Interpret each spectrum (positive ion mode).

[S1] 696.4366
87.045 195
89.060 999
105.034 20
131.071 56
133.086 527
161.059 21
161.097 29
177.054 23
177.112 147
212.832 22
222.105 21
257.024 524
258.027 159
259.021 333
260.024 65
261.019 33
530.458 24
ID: Tentatively HO-PEG15-OH, OCCOCCOCCOCCOCCOCCOCCOCCOCCOCCOCCOCCOCCOCCOCCO (C30H62O16, [M+NH4]+). Class: Organooxygen compounds. (p = 0.58). Elutes at 4.9 min.
Peak assignments: 87.045 C4H7O2+; 89.060 C4H9O2+; 131.071 C6H11O3+; 177.112 C8H17O4+
Possible structures for C30H62O16 [M+NH4]+ (probability): HO-PEG15-OH, OCCOCCOCCOCCOCCOCCOCCOCCOCCOCCOCCOCCOCCOCCOCCO: 58%; other: 42%

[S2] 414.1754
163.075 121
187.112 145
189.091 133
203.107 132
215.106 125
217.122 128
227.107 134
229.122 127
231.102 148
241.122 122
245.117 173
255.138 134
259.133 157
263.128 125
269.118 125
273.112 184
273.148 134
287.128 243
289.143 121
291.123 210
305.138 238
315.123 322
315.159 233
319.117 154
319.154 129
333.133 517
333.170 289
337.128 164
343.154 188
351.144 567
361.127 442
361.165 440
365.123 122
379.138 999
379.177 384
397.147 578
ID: Likely formula C19H24O9 ([M+NH4]+, ion C19H28NO9+). (p = 0.95). Elutes at 4.9 min.
Peak assignments: 163.075 C10H11O2+; 189.091 C12H13O2+; 203.107 C13H15O2+; 217.122 C14H17O2+ (C5H11NO7 lost); 227.107 C15H15O2+ (C4H13NO7 lost); 229.122 C15H17O2+ (C4H11NO7 lost); 231.102 C14H15O3+ (C5H13NO6 lost); 241.122 C16H17O2+ (C3H11NO7 lost); 245.117 C15H17O3+ (C4H11NO6 lost); 255.138 C17H19O2+ (C2H9NO7 lost); 259.133 C16H19O3+ (C3H9NO6 lost); 263.128 C15H19O4+ (C4H9NO5 lost); 269.118 C17H17O3+ (C2H11NO6 lost); 273.112 C16H17O4+ (C3H11NO5 lost); 273.148 C17H21O3+ (C2H7NO6 lost); 287.128 C17H19O4+ (C2H9NO5 lost); 289.143 C17H21O4+ (C2H7NO5 lost); 291.123 C16H19O5+ (C3H9NO4 lost); 305.138 C17H21O5+ (C2H7NO4 lost); 315.123 C18H19O5+ (CH9NO4 lost); 319.117 C17H19O6+ (C2H9NO3 lost); 319.154 C18H23O5+ (CH5NO4 lost); 333.133 C18H21O6+ (CH7NO3 lost); 337.128 C17H21O7+ (C2H7NO2 lost); 351.144 C18H23O7+ (CH5NO2 lost); 365.123 C18H21O8+ (CH7NO lost)

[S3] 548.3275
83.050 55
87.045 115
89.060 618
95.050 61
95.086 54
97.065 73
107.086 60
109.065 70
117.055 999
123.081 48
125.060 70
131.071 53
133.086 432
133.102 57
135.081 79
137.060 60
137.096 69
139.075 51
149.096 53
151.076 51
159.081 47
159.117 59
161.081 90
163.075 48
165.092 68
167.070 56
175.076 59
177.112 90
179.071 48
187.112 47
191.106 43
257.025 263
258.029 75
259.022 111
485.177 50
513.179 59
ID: Tentative composition C23H50NO13+. (p = 0.89). Elutes at 4.9 min.
Peak assignments: 83.050 C5H7O+; 87.045 C4H7O2+; 89.060 C4H9O2+; 95.050 C6H7O+; 95.086 C7H11+; 97.065 C6H9O+; 107.086 C8H11+; 109.065 C7H9O+; 117.055 C5H9O3+; 125.060 C7H9O2+; 131.071 C6H11O3+; 137.060 C8H9O2+; 137.096 C9H13O+; 139.075 C8H11O2+; 151.076 C9H11O2+; 159.081 C11H11O+; 161.081 C7H13O4+; 163.075 C10H11O2+; 165.092 C10H13O2+; 167.070 C9H11O3+; 175.076 C11H11O2+; 177.112 C8H17O4+; 179.071 C10H11O3+; 191.106 C12H15O2+
Possible structures for C23H46O13 [M+NH4]+ (probability): O=C(O)CCOCCOCCOCCOCCOCCOCCOCCOCCOCCOCCO: 37%; CC(OCCOCCOCCOCCOCCOCCOCCOCCOCCOCCO)C(=O)O: 16%; COC(=O)COCCOCCOCCOCCOCCOCCOCCOCCOCCOCCO: 15%; other: 32%

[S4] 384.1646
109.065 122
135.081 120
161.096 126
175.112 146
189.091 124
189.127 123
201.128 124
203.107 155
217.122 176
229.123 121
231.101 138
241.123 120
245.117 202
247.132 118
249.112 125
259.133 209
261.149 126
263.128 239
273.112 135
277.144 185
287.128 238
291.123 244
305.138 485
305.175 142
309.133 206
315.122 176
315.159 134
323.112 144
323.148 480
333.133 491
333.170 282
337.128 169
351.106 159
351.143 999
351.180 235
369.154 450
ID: Tentative composition C18H26NO8+. (p = 0.66). Elutes at 5.0 min.
Peak assignments: 109.065 C7H9O+; 175.112 C12H15O+; 189.091 C12H13O2+ (C6H13NO6 lost); 189.127 C13H17O+ (C5H9NO7 lost); 201.128 C14H17O+ (C4H9NO7 lost); 203.107 C13H15O2+ (C5H11NO6 lost); 217.122 C14H17O2+ (C4H9NO6 lost); 229.123 C15H17O2+ (C3H9NO6 lost); 231.101 C14H15O3+ (C4H11NO5 lost); 241.123 C16H17O2+ (C2H9NO6 lost); 249.112 C14H17O4+ (C4H9NO4 lost); 259.133 C16H19O3+ (C2H7NO5 lost); 261.149 C16H21O3+ (C2H5NO5 lost); 263.128 C15H19O4+ (C3H7NO4 lost); 273.112 C16H17O4+ (C2H9NO4 lost); 277.144 C16H21O4+ (C2H5NO4 lost); 287.128 C17H19O4+ (CH7NO4 lost); 291.123 C16H19O5+ (C2H7NO3 lost); 305.138 C17H21O5+ (CH5NO3 lost); 309.133 C16H21O6+ (C2H5NO2 lost); 323.148 C17H23O6+ (CH3NO2 lost); 337.128 C17H21O7+ (CH5NO lost)

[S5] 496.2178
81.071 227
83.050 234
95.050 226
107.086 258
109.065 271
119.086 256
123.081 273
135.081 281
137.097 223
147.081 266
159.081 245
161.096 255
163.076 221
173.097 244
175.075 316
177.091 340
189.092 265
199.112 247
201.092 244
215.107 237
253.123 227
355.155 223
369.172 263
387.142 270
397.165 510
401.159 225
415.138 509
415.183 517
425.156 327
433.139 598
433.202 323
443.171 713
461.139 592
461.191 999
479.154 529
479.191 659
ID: Tentative composition C24H34NO10+. (p = 0.57). Elutes at 5.0 min.
Peak assignments: 81.071 C6H9+; 83.050 C5H7O+; 95.050 C6H7O+; 107.086 C8H11+; 109.065 C7H9O+; 119.086 C9H11+; 137.097 C9H13O+; 147.081 C10H11O+; 159.081 C11H11O+; 163.076 C10H11O2+; 175.075 C11H11O2+; 177.091 C11H13O2+; 189.092 C12H13O2+; 199.112 C14H15O+; 201.092 C13H13O2+; 215.107 C14H15O2+; 253.123 C17H17O2+; 355.155 C21H23O5+ (C3H11NO5 lost); 397.165 C23H25O6+ (CH9NO4 lost); 401.159 C22H25O7+ (C2H9NO3 lost); 443.171 C24H27O8+ (2 H2O + NH3 lost); 479.191 C24H31O10+ (NH3 lost)

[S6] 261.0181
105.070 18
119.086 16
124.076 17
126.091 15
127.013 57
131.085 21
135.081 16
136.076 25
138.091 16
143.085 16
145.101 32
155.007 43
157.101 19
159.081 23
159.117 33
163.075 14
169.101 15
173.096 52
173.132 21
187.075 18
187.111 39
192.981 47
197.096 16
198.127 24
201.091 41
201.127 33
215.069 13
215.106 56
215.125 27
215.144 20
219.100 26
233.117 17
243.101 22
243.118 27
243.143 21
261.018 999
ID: By mass alone: 105.070 C8H9+. Elutes at 5.0 min.

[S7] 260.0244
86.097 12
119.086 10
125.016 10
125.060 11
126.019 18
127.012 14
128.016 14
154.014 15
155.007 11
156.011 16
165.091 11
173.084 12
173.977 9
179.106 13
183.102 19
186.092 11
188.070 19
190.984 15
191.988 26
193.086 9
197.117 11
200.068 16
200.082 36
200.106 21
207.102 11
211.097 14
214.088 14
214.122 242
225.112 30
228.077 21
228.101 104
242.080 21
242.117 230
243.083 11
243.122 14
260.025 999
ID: By mass alone: 154.014 C6H4NO4+. Elutes at 5.0 min.

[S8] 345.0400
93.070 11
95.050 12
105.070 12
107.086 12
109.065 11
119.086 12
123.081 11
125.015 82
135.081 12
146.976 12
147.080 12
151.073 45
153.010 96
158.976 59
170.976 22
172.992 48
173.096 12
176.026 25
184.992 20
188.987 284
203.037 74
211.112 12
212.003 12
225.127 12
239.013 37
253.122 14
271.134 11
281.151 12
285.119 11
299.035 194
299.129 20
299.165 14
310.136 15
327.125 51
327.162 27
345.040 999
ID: [M+H]+ of C14H14Cl2N2O4; a weak lead is O=C(O)C(O)COC(Cn1ccnc1)c1ccc(Cl)cc1Cl or something close to it. (p = 0.50). Elutes at 5.1 min.
Peak assignments: 95.050 C6H7O+; 105.070 C8H9+; 107.086 C8H11+; 109.065 C7H9O+; 119.086 C9H11+; 125.015 C7H6Cl+; 146.976 C6H5Cl2+ (C8H10N2O4 lost); 147.080 C10H11O+ (C4H4Cl2N2O3 lost); 153.010 C8H6ClO+ (C6H9ClN2O3 lost); 158.976 C7H5Cl2+ (C7H10N2O4 lost); 170.976 C8H5Cl2+ (C6H10N2O4 lost); 172.992 C8H7Cl2+ (C6H8N2O4 lost); 176.026 C10H7ClN+ (C4H8ClNO4 lost); 184.992 C9H7Cl2+ (C5H8N2O4 lost); 188.987 C8H7Cl2O+ (C6H8N2O3 lost); 203.037 C11H8ClN2+ (C3H7ClO4 lost); 212.003 C10H8Cl2N+ (C4H7NO4 lost); 239.013 C11H9Cl2N2+ (C3H6O4 lost); 299.035 C13H13Cl2N2O2+ (CH2O2 lost); 345.040 C14H15Cl2N2O4+ precursor

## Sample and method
Source given for the study: environmental samples
Acquired on: Q Exactive
Preparation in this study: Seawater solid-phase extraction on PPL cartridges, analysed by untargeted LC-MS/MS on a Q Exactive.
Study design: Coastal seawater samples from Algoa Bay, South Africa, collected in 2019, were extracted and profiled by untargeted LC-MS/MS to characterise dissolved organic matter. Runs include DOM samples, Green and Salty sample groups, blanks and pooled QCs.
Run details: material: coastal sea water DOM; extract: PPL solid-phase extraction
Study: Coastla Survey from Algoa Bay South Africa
Keywords: DOM, South Africa, Algoa Bay, Environmental Metabolomics, NTS
